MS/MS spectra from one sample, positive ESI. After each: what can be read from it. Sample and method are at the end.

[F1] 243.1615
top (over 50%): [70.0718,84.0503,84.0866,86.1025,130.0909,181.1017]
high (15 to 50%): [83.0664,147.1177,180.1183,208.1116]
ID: Ion formula probably C13H23O4+. The call may need more than this one scan. Much of the strong signal is not assigned to this ion. Observed at 0.8 min.

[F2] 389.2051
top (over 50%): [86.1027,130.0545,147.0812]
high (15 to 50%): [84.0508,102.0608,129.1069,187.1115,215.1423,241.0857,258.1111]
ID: Likely formula C16H28N4O7 ([M+H]+, ion C16H29N4O7+). Observed at 1.0 min.

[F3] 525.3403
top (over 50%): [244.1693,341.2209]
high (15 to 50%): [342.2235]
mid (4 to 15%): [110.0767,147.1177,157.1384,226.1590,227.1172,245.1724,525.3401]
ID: Ion formula probably C25H45N6O6+. Confidence 0.51. Observed at 1.0 min.
Fragment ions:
  147.1177 = C11H15+
  226.1590 = C16H20N+
  227.1172 = C14H15N2O+
  244.1693 = C16H22NO+
  341.2209 = C16H29N4O4+
  525.3401 = C25H45N6O6+ precursor

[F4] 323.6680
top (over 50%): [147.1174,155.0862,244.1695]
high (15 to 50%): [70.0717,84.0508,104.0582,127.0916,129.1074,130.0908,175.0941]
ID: No annotation. Observed at 1.1 min.

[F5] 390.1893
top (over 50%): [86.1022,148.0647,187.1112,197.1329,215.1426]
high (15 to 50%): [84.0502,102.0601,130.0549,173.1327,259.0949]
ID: Neutral losses: C8H13NO5 to 187.1112. Observed at 1.2 min.

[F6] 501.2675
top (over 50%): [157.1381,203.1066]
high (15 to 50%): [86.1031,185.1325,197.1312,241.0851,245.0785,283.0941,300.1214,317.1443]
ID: Likely formula C21H36N6O8 ([M+H]+, ion C21H37N6O8+). Likely class: Polypeptides. This scan alone may not settle the call. Confidence 0.92. Observed at 1.5 min.
Chance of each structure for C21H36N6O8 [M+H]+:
  CC(C)CC(NC(=O)C(C)N)C(=O)NC(CC(N)=O)C(=O)N1CCCC1C(=O)NC(CO)C(=O)O (in silico): 0.06
  CCC(C)C(NC(=O)C(C)N)C(=O)NC(CC(N)=O)C(=O)N1CCCC1C(=O)NC(CO)C(=O)O (in silico): 0.04
  other: 0.90
Fragment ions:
  185.1325 = C14H17+
  197.1312 = C15H17+
  203.1066 = C13H15O2+
  283.0941 = C12H15N2O6+
  300.1214 = C12H18N3O6+

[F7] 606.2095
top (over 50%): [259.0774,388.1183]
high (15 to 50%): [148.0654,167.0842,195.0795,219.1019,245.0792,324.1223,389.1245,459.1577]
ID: Likely formula C23H35N5O12S ([M+H]+, ion C23H36N5O12S+). Confidence 0.85. Observed at 1.7 min.
Chance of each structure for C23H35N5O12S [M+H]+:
  CC(NC(=O)C(CCC(=O)O)NC(=O)C(CCS(C)=O)NC(=O)C1CCC(=O)N1)C(=O)NC(CCC(=O)O)C(=O)O (in silico): 0.21
  other: 0.79
Fragment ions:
  219.1019 = C13H15O3+

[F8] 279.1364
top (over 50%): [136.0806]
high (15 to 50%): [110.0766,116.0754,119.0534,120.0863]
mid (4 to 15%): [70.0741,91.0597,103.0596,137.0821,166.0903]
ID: Ion formula probably C14H19N2O4+. The call may need more than this one scan. Much of the strong signal is not assigned to this ion. Observed at 2.1 min.

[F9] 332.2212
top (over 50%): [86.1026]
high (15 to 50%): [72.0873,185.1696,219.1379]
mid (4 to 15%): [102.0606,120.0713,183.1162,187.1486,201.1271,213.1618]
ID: Ion formula probably C15H30N3O5+. Much of the strong signal is not assigned to this ion. Observed at 2.4 min.

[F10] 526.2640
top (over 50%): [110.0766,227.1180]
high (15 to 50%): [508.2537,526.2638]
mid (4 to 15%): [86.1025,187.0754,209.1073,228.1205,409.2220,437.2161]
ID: [M+H]+ of C22H35N7O8; a weak lead is CC(C)CC(NC(=O)CNC(=O)C(N)CCC(=O)O)C(=O)NC(Cc1cnc[nH]1)C(=O)NC(C)C(=O)O or something close to it. Likely class: Polypeptides. This scan alone may not settle the call. Confidence 0.51. Observed at 2.4 min.
Chance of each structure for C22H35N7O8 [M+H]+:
  CC(C)CC(NC(=O)CNC(=O)C(N)CCC(=O)O)C(=O)NC(Cc1cnc[nH]1)C(=O)NC(C)C(=O)O: 0.20
  other: 0.80
Fragment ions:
  187.0754 = C12H11O2+
  209.1073 = C14H13N2+
  227.1180 = C14H15N2O+
  409.2220 = C18H29N6O5+
  437.2161 = C19H29N6O6+
  508.2537 = C22H34N7O7+
  526.2638 = C22H36N7O8+ precursor

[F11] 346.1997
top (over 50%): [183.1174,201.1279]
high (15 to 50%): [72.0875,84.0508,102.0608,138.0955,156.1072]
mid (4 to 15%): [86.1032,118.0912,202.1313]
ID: Ion formula probably C15H28N3O6+. The call may need more than this one scan. Confidence 0.65. Observed at 2.4 min.
Chance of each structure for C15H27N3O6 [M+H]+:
  Leu-Val-Asp, CC(C)CC(N)C(=O)NC(C(=O)NC(CC(=O)O)C(=O)O)C(C)C: 0.24
  Ile-Val-Asp, CCC(C)C(N)C(=O)NC(C(=O)NC(CC(=O)O)C(=O)O)C(C)C: 0.06
  other: 0.70
Fragment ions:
  183.1174 = C14H15+
  201.1279 = C14H17O+

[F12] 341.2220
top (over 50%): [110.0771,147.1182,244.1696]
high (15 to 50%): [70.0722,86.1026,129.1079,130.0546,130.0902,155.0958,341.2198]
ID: Ion formula probably C16H29N4O4+. This scan alone may not settle the call. Much of the strong signal is not assigned to this ion. Observed at 2.4 min.

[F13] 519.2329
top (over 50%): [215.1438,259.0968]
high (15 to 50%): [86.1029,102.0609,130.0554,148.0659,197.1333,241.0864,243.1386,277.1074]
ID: Likely formula C21H34N4O11 ([M+H]+, ion C21H35N4O11+). This scan alone may not settle the call. Confidence 0.89. Observed at 2.5 min.
Chance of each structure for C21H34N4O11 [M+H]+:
  CC(C)CC(NC(=O)C(N)CCC(=O)O)C(=O)NC(CCC(=O)O)C(=O)NC(CCC(=O)O)C(=O)O (in silico): 0.12
  other: 0.88
Fragment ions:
  197.1333 = C15H17+
  215.1438 = C15H19O+
  241.0864 = C15H13O3+
  243.1386 = C16H19O2+

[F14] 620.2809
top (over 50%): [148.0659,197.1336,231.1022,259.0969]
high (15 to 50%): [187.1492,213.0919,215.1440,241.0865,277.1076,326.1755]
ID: Likely formula C25H41N5O13 ([M+H]+, ion C25H42N5O13+). Likely class: Polypeptides. This scan alone may not settle the call. Confidence 0.91. Observed at 2.5 min.
Fragment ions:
  187.1492 = C14H19+
  197.1336 = C15H17+
  213.0919 = C14H13O2+
  215.1440 = C15H19O+
  231.1022 = C14H15O3+
  241.0865 = C15H13O3+
  326.1755 = C20H24NO3+

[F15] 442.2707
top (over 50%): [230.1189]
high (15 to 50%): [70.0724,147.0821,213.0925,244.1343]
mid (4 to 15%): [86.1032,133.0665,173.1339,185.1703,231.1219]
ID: Likely formula C20H35N5O6 ([M+H]+, ion C20H36N5O6+). This scan alone may not settle the call. Confidence 0.74. Observed at 2.5 min.
Fragment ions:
  133.0665 = C9H9O+
  147.0821 = C10H11O+
  173.1339 = C13H17+
  213.0925 = C14H13O2+
  230.1189 = C14H16NO2+

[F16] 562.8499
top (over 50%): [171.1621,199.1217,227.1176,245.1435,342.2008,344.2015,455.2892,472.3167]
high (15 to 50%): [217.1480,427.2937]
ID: Not annotated. Observed at 3.7 min.

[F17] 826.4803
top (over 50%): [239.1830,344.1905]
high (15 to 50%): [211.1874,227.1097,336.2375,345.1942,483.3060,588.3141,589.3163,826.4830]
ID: Ion formula probably C42H64N7O10+. This scan alone may not settle the call. Confidence 0.68. Observed at 4.2 min.
Fragment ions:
  239.1830 = C7H23N6O3+

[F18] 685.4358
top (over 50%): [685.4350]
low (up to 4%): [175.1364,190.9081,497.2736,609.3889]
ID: Ion formula probably C42H63NaO4P+. Another ion of the same compound would help confirm this. Observed at 8.2 min.

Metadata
Organism: Staphylococcus aureus
Mass spectrometer: maXis
Preparation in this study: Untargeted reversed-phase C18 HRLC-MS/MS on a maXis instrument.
Method: RP-C18 untargeted LC-MS/MS, maXis
Medium: RPMI
Project: UCSD U01 iARM Set01 COM01 RPMI Metabolomics Untargeted RP-C18
Tags: UCSD U01
